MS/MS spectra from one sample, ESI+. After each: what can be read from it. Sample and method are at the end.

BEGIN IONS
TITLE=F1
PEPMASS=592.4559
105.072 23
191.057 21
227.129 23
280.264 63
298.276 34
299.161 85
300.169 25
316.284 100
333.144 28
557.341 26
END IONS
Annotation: Ion formula probably C35H62NO6+. Some main peaks are unassigned, so the spectrum may be mixed. Eluted at 308 s.

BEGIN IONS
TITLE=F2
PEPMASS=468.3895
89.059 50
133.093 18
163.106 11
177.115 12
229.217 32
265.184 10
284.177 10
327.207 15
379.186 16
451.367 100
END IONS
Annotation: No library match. Formula: undetermined. Losses from the precursor: NH3 to 451.367. Small ions: 89.059 C4H9O2+. Eluted at 356 s.

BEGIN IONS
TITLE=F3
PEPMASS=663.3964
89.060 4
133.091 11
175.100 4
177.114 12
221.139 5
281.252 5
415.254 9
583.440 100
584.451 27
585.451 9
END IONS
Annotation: Ion formula probably C30H63O13S+. Another ion of the same compound would help confirm this. Estimated probability 0.73. Eluted at 363 s.
Annotated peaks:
583.440 = C30H63O10+
415.254 = C18H39O10+
221.139 = C10H21O5+
177.114 = C8H17O4+
89.060 = C4H9O2+

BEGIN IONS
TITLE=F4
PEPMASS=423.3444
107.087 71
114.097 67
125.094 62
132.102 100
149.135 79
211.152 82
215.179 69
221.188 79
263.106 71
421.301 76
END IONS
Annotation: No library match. Formula: undetermined. Small ions: 107.087 C8H11+. Eluted at 491 s.

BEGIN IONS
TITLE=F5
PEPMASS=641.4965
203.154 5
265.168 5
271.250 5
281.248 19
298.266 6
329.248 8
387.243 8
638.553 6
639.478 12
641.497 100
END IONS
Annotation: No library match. Formula: undetermined. Eluted at 562 s.

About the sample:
Organism: Homo sapiens
MS platform: maXis
Preparation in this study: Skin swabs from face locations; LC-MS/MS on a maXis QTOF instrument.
Sample metadata: material: facial skin swab; time: day 14, 0 hours after use; treatment: Colgate facial cleanser
Dataset: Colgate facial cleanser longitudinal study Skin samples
Keywords: Facial cleanser, skin, temporal
